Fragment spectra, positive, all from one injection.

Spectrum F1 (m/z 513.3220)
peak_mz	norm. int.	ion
123.117	8	C9H15+
142.029	8
162.025	9
197.049	10
197.080	100	C10H13O4+
205.088	14
207.137	10	C13H19O2+
234.087	20
235.096	10	C13H15O4+
237.110	11
247.128	9	C13H20NaO3+
376.279	13
376.774	8
379.292	10	C25H40NaO+
495.305	11	C29H44NaO5+ (H2O lost)
496.307	12
510.424	10
511.336	45
Annotation: Ion formula probably C29H46NaO6+. A better scan would help confirm this. tR 9.9 min.

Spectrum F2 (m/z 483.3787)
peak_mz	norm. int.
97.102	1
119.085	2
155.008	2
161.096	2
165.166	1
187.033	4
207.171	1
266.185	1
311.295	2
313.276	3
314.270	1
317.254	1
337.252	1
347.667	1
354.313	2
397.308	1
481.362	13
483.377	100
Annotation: Ion formula probably C30H52NaO3+. A better scan would help confirm this. tR 9.9 min.

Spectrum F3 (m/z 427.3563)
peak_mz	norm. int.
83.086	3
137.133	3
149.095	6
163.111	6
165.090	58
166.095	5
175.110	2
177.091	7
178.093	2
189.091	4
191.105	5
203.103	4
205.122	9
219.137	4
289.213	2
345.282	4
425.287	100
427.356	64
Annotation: Ion formula probably C29H47O2+. tR 10.0 min.

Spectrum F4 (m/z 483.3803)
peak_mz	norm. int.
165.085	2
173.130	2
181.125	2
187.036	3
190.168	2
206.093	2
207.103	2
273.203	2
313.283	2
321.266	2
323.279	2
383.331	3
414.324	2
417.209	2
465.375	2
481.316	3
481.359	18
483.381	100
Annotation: Ion formula probably C30H52NaO3+. A better scan would help confirm this. tR 9.8 min.

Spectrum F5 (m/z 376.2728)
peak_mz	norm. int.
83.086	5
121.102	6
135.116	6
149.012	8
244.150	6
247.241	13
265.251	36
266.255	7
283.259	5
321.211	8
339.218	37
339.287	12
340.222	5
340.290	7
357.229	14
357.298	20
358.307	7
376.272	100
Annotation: By mass alone: 121.102 C9H13+, 83.086 C6H11+. No confident formula. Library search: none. tR 9.8 min.

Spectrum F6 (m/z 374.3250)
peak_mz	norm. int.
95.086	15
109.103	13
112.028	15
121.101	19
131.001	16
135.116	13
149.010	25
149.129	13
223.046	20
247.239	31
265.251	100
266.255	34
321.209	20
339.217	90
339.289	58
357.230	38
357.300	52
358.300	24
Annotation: The ion is C21H44NO4+. A better scan would help confirm this. tR 9.8 min.

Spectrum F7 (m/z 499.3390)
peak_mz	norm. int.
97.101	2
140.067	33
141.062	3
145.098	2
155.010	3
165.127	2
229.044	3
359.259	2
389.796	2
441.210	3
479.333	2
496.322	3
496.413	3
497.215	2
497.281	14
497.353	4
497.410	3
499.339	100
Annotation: Ion formula probably C24H52O8P+. A better scan would help confirm this. tR 9.8 min.

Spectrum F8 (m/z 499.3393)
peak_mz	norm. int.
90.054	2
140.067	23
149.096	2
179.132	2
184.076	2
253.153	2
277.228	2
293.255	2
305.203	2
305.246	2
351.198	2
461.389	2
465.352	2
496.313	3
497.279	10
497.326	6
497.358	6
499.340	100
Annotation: Ion formula probably C24H52O8P+. A better scan would help confirm this. tR 9.8 min.

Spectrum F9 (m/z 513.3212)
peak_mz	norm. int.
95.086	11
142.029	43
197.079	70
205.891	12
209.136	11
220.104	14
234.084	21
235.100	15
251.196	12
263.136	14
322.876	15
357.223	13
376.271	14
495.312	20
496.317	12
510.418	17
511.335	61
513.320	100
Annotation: Ion formula probably C29H46NaO6+. A better scan would help confirm this. tR 10.0 min.

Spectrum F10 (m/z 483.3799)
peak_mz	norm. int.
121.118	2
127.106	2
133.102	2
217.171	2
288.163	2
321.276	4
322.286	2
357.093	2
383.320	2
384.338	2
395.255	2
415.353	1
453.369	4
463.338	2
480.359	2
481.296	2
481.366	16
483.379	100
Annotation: Ion formula probably C30H52NaO3+. A better scan would help confirm this. tR 9.8 min.

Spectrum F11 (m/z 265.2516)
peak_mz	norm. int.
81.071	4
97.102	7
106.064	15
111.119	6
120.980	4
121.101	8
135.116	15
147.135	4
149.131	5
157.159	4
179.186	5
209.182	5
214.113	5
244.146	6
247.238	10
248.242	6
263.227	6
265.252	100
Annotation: Probably FA 18:1, C18H34O2, as [M+H-H2O]+. tR 9.7 min.

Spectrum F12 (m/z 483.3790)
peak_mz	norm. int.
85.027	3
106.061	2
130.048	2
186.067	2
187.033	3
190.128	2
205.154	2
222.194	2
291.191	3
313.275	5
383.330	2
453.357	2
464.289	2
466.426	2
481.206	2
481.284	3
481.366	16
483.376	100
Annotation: The ion is C30H52NaO3+. A better scan would help confirm this. tR 9.9 min.

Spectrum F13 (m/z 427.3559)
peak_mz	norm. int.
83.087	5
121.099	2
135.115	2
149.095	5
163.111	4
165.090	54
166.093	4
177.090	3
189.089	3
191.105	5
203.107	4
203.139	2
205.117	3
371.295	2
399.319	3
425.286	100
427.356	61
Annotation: Ion formula probably C29H47O2+. tR 10.1 min.

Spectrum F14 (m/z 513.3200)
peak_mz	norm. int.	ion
95.089	10
142.026	13
158.965	9
197.079	72
217.083	15
234.086	12
237.112	16	C13H17O4+
316.206	8
317.247	14	C21H33O2+
376.773	11
462.265	8
481.292	8	C28H42NaO5+ (CH4O lost)
495.302	20	C29H44NaO5+ (H2O lost)
510.397	9
511.298	9
511.332	22
511.374	32
513.319	100	C29H46NaO6+ (precursor)
Annotation: Ion formula probably C29H46NaO6+. A better scan would help confirm this. tR 10.0 min.

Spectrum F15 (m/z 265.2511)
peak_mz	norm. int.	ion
81.074	4
83.088	4
85.106	2
95.087	9	C7H11+
97.100	2	C7H13+
107.087	2
109.102	3
121.102	5	C9H13+
122.105	4
123.116	2	C9H15+
135.117	6	C10H15+
149.130	6	C11H17+
151.146	2	C11H19+
165.161	2
169.158	3	C11H21O+ (C7H12 lost)
247.198	2
247.239	17	C18H31+ (H2O lost)
265.250	100	C18H33O+ (precursor)
Annotation: C18H33O+; most likely C18H34O2 as [M+H-H2O]+. No structure assigned. Class: Fatty Acyls. tR 9.8 min.

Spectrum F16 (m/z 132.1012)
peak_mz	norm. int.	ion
86.097	100	C5H12N+ (CH2O2 lost)
86.974	3
87.101	8
101.012	5
109.021	3
116.970	5
120.028	5
128.971	6
132.102	69	C6H14NO2+ (precursor)
Annotation: C6H14NO2+; most likely C6H13NO2 as [M+H]+. No structure assigned. Class: Carboxylic acids and derivatives. A better scan would help confirm this. tR 9.9 min.
Possible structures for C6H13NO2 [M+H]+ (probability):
  0.23 Leucine, CC(C)CC(N)C(=O)O
  0.77 other

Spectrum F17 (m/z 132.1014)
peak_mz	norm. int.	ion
86.097	100	C5H12N+ (CH2O2 lost)
87.098	8
98.000	3
109.019	3
111.020	2
132.102	89	C6H14NO2+ (precursor)
Annotation: Likely Leucine, CC(C)CC(N)C(=O)O or a close isomer (C6H13NO2, [M+H]+). Class: Carboxylic acids and derivatives. tR 9.9 min.
Possible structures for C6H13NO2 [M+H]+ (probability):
  0.72 Leucine, CC(C)CC(N)C(=O)O
  0.05 Isoleucine, CCC(C)C(N)C(=O)O
  0.23 other

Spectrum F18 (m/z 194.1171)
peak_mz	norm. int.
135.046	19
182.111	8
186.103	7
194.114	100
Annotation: The ion is C11H16NO2+. A better scan would help confirm this. tR 10.1 min.

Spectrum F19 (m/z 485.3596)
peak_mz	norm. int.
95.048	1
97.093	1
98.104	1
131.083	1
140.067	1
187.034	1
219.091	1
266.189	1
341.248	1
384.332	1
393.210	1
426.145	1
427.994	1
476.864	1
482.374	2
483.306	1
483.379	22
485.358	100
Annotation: Ion formula probably C29H50NaO4+. This ion alone may not settle the call. tR 10.0 min.

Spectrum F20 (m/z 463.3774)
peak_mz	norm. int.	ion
83.086	3
139.075	2
149.094	5	C10H13O+
163.112	5	C11H15O+
165.090	59	C10H13O2+
166.093	5
177.087	6
179.104	2
191.105	5	C12H15O2+
203.105	4
203.142	3
205.122	11	C13H17O2+
219.139	3
371.292	3
427.356	100	C29H47O2+ (2 H2O lost)
428.360	22
429.361	5
445.369	7	C29H49O3+ (H2O lost)
Annotation: [M+H]+ of C29H50O4; a weak lead is Cc1c(C)c2c(c(C)c1O)CCC(C)(CCCC(C)CCCC(C)(O)CCCC(C)(C)O)O2 or something close to it. Class: Prenol lipids. tR 10.0 min.
Possible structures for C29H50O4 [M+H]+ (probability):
  0.37 Cc1c(C)c2c(c(C)c1O)CCC(C)(CCCC(C)CCCC(C)(O)CCCC(C)(C)O)O2
  0.10 CC1=C(C)C(=O)C(CCC(C)(O)CCCC(C)CCCC(C)CCCC(C)(C)O)=C(C)C1=O
  0.09 Cc1c(C)c2c(c(C)c1O)CCC(C)(CCCC(C)CC(O)CC(C)CCCC(C)(C)O)O2
  0.04 Cc1c(C)c2c(c(C)c1O)CC(O)C(C)(CCCC(C)CCCC(C)CCCC(C)CO)O2 (in silico)
  0.40 other

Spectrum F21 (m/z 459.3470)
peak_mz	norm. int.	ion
81.071	9
95.086	7	C7H11+
121.101	7	C9H13+
137.095	5	C9H13O+
163.111	12	C11H15O+
165.090	100	C10H13O2+
166.093	16
175.107	6
177.092	11	C11H13O2+
205.121	21	C13H17O2+
207.139	6
355.194	8
413.336	8	C28H45O2+ (CH2O2 lost)
423.321	10	C29H43O2+ (2 H2O lost)
441.335	43	C29H45O3+ (H2O lost)
442.335	16
457.345	31
459.345	91	C29H47O4+ (precursor)
Annotation: Ion formula probably C29H47O4+. tR 9.7 min.

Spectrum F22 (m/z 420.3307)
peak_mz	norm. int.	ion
126.040	4
149.024	5
155.086	4
163.147	4	C12H19+
170.880	4
171.138	100	C10H19O2+
172.140	5
183.041	4
199.148	4	C15H19+
275.793	5
301.190	4
321.107	4
377.271	4
386.325	4
403.306	8	C22H43O6+ (NH3 lost)
418.079	4
418.329	7
420.325	5	C22H46NO6+ (precursor)
Annotation: [M+NH4]+ of C22H42O6; a weak lead is Triethylene glycol bis(2-ethylhexanoate), CCCCC(CC)C(=O)OCCOCCOCCOC(=O)C(CC)CCCC or something close to it. tR 9.9 min.
Possible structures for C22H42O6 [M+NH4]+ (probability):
  0.43 Triethylene glycol bis(2-ethylhexanoate), CCCCC(CC)C(=O)OCCOCCOCCOC(=O)C(CC)CCCC
  0.03 2-[2-(2-octanoyloxyethoxy)ethoxy]ethyl octanoate, CCCCCCCC(=O)OCCOCCOCCOC(=O)CCCCCCC
  0.54 other

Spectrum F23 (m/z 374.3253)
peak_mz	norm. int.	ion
81.072	13
95.086	12	C7H11+
97.065	11	C6H9O+
97.102	19	C7H13+
109.102	12	C8H13+
121.103	14
131.003	17
135.115	16	C10H15+
149.011	19
149.132	16	C11H17+
244.146	11
247.241	19	C18H31+
265.252	42	C18H33O+
339.219	100
339.285	52	C21H39O3+ (H2O + NH3 lost)
357.230	33
357.299	25	C21H41O4+ (NH3 lost)
372.289	13
Annotation: The ion is C21H44NO4+. Class: Glycerolipids. tR 9.9 min.

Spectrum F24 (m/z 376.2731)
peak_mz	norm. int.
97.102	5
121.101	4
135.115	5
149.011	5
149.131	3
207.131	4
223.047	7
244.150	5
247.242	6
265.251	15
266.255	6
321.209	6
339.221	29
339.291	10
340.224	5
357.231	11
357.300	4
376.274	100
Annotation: By mass alone: 121.101 C9H13+, 97.102 C7H13+. No confident formula. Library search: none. tR 9.8 min.

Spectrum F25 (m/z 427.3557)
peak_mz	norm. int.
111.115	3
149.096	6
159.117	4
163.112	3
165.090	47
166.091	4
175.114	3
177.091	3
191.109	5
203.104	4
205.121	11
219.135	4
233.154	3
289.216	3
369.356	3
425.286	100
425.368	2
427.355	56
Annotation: Ion formula probably C29H47O2+. tR 10.0 min.

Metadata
Source: Mus musculus
Mass spectrometer: maXis
Study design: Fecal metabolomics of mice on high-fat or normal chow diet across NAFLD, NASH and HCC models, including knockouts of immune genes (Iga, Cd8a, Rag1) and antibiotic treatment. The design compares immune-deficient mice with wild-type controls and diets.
Health: FVB, NASH driven HCC, no IgA
Extract: ethanol-water (9:1)
Treatment: high-fat diet
Method: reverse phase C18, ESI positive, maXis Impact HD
Time: 5 months
Material: feces
Antibiotics: none
Strain: FVB
Genotype: Iga knockout
Title: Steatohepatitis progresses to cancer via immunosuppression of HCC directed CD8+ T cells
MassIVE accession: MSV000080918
